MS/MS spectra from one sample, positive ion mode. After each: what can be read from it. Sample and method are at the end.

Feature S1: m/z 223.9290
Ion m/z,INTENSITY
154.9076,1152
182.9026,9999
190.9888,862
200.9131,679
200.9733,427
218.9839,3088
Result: Reads as inorganic or metal-containing ion. Elutes at 35 s.

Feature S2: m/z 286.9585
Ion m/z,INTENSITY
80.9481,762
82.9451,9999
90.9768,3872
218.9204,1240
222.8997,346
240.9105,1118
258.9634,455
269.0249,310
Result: Reads as inorganic or metal-containing ion. Elutes at 36 s.

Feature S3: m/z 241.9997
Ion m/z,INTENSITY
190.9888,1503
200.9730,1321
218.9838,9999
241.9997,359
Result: Reads as inorganic or metal-containing ion. Elutes at 34 s.

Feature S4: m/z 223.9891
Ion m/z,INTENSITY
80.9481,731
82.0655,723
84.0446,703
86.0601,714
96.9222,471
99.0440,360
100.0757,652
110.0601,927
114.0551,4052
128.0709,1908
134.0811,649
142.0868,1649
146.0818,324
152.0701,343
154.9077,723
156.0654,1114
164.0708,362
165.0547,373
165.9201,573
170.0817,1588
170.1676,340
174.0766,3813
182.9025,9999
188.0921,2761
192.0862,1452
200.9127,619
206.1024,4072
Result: Reads as inorganic or metal-containing ion. This scan alone may not settle the call. Elutes at 37 s.

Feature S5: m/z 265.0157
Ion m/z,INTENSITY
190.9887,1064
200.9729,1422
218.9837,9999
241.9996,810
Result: Reads as metal adduct ion. Elutes at 35 s.

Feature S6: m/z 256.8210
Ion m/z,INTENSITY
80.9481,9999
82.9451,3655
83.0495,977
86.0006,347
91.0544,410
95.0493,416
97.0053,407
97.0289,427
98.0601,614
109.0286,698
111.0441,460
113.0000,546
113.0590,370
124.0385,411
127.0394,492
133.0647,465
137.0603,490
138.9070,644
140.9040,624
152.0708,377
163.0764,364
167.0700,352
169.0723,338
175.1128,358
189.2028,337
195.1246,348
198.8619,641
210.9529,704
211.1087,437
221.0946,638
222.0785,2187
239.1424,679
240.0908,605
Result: Reads as inorganic or metal-containing ion. Elutes at 39 s.

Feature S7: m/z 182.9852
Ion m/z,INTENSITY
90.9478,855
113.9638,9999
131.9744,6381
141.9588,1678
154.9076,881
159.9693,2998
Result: Reads as inorganic or metal-containing ion. This scan alone may not settle the call. Elutes at 32 s.

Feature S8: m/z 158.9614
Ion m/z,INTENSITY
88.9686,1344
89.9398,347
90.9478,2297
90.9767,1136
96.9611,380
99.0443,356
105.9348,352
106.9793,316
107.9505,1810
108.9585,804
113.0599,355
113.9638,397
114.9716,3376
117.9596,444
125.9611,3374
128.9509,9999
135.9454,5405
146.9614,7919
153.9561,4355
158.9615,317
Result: Reads as inorganic or metal-containing ion. Elutes at 31 s.

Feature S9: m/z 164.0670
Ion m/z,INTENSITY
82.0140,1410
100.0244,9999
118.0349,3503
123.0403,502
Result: Likely magnesium adduct ion: MgC6H10N3O+. Elutes at 33 s.

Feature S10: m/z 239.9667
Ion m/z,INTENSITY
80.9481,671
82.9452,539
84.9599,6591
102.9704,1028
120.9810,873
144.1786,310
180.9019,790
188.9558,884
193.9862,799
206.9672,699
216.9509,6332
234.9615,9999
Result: Reads as inorganic or metal-containing ion. Elutes at 36 s.

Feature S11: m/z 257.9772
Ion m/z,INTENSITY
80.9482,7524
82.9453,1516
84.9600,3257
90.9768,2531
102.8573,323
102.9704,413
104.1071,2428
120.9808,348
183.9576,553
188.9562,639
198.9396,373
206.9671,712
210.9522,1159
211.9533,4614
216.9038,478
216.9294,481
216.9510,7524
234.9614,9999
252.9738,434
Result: Reads as inorganic or metal-containing ion. Elutes at 36 s.

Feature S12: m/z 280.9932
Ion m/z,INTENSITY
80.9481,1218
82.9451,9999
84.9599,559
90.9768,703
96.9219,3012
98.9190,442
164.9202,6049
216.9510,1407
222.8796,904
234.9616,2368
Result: Reads as inorganic or metal-containing ion. Elutes at 37 s.

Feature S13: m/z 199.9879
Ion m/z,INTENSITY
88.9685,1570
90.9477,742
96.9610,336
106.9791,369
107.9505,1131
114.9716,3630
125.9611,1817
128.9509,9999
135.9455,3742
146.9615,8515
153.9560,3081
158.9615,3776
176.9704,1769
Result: Reads as inorganic or metal-containing ion. Elutes at 32 s.

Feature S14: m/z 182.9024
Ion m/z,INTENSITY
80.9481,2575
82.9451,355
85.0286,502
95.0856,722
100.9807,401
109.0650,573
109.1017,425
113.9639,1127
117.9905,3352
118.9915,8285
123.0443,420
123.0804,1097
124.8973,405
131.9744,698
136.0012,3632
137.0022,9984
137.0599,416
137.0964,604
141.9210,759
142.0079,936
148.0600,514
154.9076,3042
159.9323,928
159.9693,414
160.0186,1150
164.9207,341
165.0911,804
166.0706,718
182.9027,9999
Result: Reads as inorganic or metal-containing ion. This scan alone may not settle the call. Elutes at 37 s.

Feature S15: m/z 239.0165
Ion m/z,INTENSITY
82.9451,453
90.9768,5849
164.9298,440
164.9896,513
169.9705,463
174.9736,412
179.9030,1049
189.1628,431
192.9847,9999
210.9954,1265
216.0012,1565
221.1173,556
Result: Reads as inorganic or metal-containing ion. Elutes at 36 s.

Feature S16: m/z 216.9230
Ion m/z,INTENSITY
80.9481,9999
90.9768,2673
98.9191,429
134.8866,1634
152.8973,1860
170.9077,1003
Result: Likely salt cluster ion: C2O2ClF3Na3+. Elutes at 38 s.

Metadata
Source given for the study: environmental samples
Acquired on: Q Exactive
Extract: solid phase extraction (PPL), methanol
Method: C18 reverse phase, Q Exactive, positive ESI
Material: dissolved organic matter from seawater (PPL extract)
Dataset: Lab ETNP 2017 and 2018
